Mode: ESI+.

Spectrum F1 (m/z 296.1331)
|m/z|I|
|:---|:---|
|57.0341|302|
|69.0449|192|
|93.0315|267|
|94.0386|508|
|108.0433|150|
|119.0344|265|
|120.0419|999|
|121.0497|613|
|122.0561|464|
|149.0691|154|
[M+H]+ of C12H17N5O4, probably N6,N6-Dimethyladenosine, CN(C)c1ncnc2c1ncn2C1OC(CO)C(O)C1O. Estimated probability 0.75. Retention 42 s.
Assigned peaks: 57.0341 = C3H5O+; 69.0449 = C3H5N2+; 94.0386 = C4H4N3+; 108.0433 = C6H6NO+
Chance of each structure for C12H17N5O4 [M+H]+: N6,N6-Dimethyladenosine, CN(C)c1ncnc2c1ncn2C1OC(CO)C(O)C1O (75%); something else (25%)

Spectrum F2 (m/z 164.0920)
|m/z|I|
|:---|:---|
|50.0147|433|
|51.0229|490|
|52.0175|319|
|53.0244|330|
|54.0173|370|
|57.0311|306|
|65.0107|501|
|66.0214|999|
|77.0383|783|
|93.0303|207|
Ion formula probably C7H10N5+. Estimated probability 0.64. Retention 42 s.
Assigned peaks: 51.0229 = C4H3+; 52.0175 = C3H2N+
Chance of each structure for C7H9N5 [M+H]+: CN1N=N[N-][NH+]1c1ccccc1 (17%); something else (83%)

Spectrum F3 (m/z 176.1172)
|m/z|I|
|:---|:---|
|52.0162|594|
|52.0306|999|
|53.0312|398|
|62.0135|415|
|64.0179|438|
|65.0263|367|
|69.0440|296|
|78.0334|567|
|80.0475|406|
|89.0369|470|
Ion formula probably C10H14N3+. Estimated probability 0.58. Retention 45 s.
Assigned peaks: 64.0179 = C4H2N+; 69.0440 = C3H5N2+; 78.0334 = C5H4N+ (loss of C5H10N2); 89.0369 = C7H5+ (loss of C3H9N3)

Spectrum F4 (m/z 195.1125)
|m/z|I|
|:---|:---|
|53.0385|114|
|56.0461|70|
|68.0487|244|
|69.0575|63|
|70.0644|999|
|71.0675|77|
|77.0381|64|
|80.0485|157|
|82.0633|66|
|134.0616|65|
[M+H]+ of C10H14N2O2; probably O=C1C2CCCN2C(=O)C2CCCN12 or a near isomer. Estimated probability 0.71. Retention 50 s.
Assigned peaks: 53.0385 = C4H5+; 68.0487 = C4H6N+; 70.0644 = C4H8N+; 77.0381 = C6H5+; 80.0485 = C5H6N+; 82.0633 = C5H8N+
Chance of each structure for C10H14N2O2 [M+H]+: O=C1C2CCCN2C(=O)C2CCCN12 (71%); C=CCC1NC(=O)C2CCCN2C1=O (5%); something else (24%)

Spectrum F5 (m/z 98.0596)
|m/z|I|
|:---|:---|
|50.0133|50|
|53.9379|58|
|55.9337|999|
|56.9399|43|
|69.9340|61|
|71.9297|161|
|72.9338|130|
Reads as inorganic or metal-containing ion. Estimated probability 0.80. Retention 54 s.

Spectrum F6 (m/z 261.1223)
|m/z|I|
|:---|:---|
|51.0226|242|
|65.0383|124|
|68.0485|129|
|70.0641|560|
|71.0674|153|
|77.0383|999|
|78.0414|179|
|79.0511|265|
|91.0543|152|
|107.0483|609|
[M+H]+ of C14H16N2O3; probably cyclo(tyrosyl-prolyl), O=C1NC(Cc2ccc(O)cc2)C(=O)N2CCCC12 or a near isomer. Class: Carboxylic acids and derivatives. Estimated probability 0.89. Retention 56 s.
Assigned peaks: 51.0226 = C4H3+; 65.0383 = C5H5+; 68.0485 = C4H6N+; 70.0641 = C4H8N+; 77.0383 = C6H5+; 91.0543 = C7H7+; 107.0483 = C7H7O+
Chance of each structure for C14H16N2O3 [M+H]+: cyclo(tyrosyl-prolyl), O=C1NC(Cc2ccc(O)cc2)C(=O)N2CCCC12 (89%); something else (11%)

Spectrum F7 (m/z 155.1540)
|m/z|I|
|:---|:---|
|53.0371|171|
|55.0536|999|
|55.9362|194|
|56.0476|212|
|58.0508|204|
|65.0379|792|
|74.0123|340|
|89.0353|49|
C9H19N2+; most likely C9H18N2 as [M+H]+. No structure assigned. Estimated probability 0.86. Retention 59 s.
Assigned peaks: 53.0371 = C4H5+; 55.0536 = C4H7+; 65.0379 = C5H5+ (loss of C4H14N2)

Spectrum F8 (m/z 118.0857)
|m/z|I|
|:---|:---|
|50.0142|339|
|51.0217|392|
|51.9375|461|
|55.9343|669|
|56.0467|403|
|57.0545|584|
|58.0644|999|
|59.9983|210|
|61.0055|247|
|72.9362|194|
Ion formula C5H12NO2+; adduct and structure open. A better scan would help confirm this. Some main peaks are unassigned, so the spectrum may be mixed. Retention 62 s.

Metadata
Organism: Antarctic bacteria
Mass spectrometer: Agilent QTOF
Project: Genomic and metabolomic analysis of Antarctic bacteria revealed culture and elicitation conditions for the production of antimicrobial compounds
